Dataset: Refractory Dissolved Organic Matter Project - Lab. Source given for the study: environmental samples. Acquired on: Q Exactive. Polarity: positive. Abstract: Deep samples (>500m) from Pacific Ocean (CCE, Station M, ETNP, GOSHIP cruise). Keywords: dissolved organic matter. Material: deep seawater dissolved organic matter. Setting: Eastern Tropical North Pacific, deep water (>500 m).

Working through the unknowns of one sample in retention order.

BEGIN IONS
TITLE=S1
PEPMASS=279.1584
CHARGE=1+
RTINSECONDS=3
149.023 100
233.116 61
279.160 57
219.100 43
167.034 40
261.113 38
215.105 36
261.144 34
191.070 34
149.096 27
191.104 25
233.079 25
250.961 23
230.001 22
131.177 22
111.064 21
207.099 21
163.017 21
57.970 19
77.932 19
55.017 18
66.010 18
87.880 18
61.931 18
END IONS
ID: Likely formula C16H22O4 ([M+H]+, ion C16H23O4+). Confidence 0.78.
Annotated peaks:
279.160 = precursor
233.116 = C14H17O3+ (loss of C2H6O)
219.100 = C13H15O3+ (loss of C3H8O)
215.105 = C14H15O2+ (loss of C2H8O2)
191.070 = C11H11O3+ (loss of C5H12O)
167.034 = C8H7O4+
149.096 = C10H13O+
149.023 = C8H5O3+
66.010 = C4H2O+•
55.017 = C3H3O+
Ranked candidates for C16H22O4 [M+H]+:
Octyl hydrogen phthalate, CCCCCCCCOC(=O)c1ccccc1C(=O)O: 10%
2-Methyl butyl propyl phthalate, CCCOC(=O)c1ccccc1C(=O)OCC(C)CC: 4%
di-sec-butyl phthalate, CCC(C)OC(=O)c1ccccc1C(=O)OC(C)CC: 3%
something else: 83%

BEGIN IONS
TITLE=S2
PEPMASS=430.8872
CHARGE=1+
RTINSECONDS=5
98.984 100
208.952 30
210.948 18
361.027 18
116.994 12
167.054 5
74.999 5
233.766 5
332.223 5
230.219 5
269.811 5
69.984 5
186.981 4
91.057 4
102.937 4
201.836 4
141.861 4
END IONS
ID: Reads as inorganic or metal-containing ion. Confidence 0.80.

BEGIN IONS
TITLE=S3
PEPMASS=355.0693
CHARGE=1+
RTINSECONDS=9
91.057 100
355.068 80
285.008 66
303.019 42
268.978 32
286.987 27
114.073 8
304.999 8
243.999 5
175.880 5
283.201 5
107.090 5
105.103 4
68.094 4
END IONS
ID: Reads as siloxane background ion. A better scan would help confirm this. Confidence 0.93.

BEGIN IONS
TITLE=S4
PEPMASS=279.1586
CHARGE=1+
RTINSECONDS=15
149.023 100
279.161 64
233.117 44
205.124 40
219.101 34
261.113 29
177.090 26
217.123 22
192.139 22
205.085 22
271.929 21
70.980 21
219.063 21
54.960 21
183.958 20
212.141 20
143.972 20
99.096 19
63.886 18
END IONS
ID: Likely formula C16H22O4 ([M+H]+, ion C16H23O4+).

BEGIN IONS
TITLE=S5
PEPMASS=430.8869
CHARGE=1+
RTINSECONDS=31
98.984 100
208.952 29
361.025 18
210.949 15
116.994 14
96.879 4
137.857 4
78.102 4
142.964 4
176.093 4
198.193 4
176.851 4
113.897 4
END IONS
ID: Reads as inorganic or metal-containing ion. Confidence 0.80.

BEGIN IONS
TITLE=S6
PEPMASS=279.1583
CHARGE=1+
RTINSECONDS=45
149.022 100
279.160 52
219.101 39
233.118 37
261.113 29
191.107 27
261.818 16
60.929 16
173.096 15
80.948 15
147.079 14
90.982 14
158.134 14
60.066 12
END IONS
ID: Likely formula C16H22O4 ([M+H]+, ion C16H23O4+). Confidence 0.73.
Annotated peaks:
279.160 = precursor
219.101 = C13H15O3+ (loss of C3H8O)
191.107 = C12H15O2+ (loss of C4H8O2)
173.096 = C12H13O+
149.022 = C8H5O3+
147.079 = C10H11O+
Ranked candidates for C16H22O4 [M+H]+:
Octyl hydrogen phthalate, CCCCCCCCOC(=O)c1ccccc1C(=O)O: 15%
Diisobutyl phthalate, CC(C)COC(=O)c1ccccc1C(=O)OCC(C)C: 4%
2-Methyl butyl propyl phthalate, CCCOC(=O)c1ccccc1C(=O)OCC(C)CC: 4%
something else: 77%

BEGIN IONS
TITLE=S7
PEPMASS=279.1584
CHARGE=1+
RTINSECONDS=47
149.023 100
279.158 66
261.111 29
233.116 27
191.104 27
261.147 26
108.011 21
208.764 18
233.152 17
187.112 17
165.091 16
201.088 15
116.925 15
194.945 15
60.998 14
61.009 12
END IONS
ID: Likely formula C16H22O4 ([M+H]+, ion C16H23O4+). Confidence 0.87.
Annotated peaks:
279.158 = precursor
261.147 = C16H21O3+ (loss of H2O)
233.152 = C15H21O2+ (loss of CH2O2)
233.116 = C14H17O3+ (loss of C2H6O)
187.112 = C13H15O+ (loss of C3H8O3)
165.091 = C10H13O2+
149.023 = C8H5O3+

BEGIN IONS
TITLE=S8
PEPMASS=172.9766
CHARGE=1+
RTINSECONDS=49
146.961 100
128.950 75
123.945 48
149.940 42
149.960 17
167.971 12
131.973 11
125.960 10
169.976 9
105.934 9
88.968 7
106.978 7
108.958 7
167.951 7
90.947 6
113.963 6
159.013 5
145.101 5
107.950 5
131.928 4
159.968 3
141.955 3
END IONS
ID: Reads as inorganic or metal-containing ion. Confidence 0.80.

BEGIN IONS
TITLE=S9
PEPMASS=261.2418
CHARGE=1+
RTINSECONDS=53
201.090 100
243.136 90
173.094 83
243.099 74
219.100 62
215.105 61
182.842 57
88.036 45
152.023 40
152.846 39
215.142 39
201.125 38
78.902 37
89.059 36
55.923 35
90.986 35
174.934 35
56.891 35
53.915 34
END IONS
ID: Ion formula probably C15H33O3+. The call may need more than this one scan.

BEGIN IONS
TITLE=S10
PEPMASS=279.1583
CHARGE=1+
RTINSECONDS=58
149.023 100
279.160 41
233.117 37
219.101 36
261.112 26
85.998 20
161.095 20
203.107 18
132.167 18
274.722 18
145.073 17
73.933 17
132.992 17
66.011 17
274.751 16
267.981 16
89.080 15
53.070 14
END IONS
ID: Likely formula C16H22O4 ([M+H]+, ion C16H23O4+).

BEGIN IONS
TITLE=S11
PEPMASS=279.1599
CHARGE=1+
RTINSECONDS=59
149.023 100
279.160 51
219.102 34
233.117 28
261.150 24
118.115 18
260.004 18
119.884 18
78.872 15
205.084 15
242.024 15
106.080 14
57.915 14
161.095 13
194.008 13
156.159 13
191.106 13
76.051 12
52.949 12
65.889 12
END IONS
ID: Composition C16H23O4+; not identified further. A better scan would help confirm this.

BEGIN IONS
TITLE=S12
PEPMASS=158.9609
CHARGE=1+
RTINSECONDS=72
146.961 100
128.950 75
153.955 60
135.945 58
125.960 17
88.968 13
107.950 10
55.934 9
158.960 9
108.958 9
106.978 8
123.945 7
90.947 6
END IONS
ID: Reads as inorganic or metal-containing ion. Confidence 0.80.

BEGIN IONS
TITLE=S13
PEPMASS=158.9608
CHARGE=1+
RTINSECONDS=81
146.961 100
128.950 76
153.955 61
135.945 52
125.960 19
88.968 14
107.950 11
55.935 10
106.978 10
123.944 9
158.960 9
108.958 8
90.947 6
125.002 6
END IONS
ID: Reads as inorganic or metal-containing ion. Confidence 0.80.

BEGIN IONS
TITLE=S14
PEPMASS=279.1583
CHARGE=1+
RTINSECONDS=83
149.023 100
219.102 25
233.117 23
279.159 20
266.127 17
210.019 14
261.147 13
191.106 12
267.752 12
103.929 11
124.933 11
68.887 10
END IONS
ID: Likely formula C16H22O4 ([M+H]+, ion C16H23O4+). Confidence 0.74.
Annotated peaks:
279.159 = precursor
261.147 = C16H21O3+ (loss of H2O)
233.117 = C14H17O3+ (loss of C2H6O)
191.106 = C12H15O2+ (loss of C4H8O2)
149.023 = C8H5O3+
Ranked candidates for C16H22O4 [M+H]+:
Octyl hydrogen phthalate, CCCCCCCCOC(=O)c1ccccc1C(=O)O: 17%
Diisobutyl phthalate, CC(C)COC(=O)c1ccccc1C(=O)OCC(C)C: 4%
something else: 79%

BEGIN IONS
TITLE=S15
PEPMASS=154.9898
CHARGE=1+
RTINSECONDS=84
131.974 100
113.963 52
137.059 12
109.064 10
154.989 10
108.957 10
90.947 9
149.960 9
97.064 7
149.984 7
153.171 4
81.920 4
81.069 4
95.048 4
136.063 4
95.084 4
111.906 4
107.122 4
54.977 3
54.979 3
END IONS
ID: Reads as inorganic or metal-containing ion. Confidence 0.80.

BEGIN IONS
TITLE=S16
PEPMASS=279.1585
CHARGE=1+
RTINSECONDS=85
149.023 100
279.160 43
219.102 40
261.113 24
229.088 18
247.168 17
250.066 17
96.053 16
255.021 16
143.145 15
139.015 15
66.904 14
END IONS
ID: Likely formula C16H22O4 ([M+H]+, ion C16H23O4+).
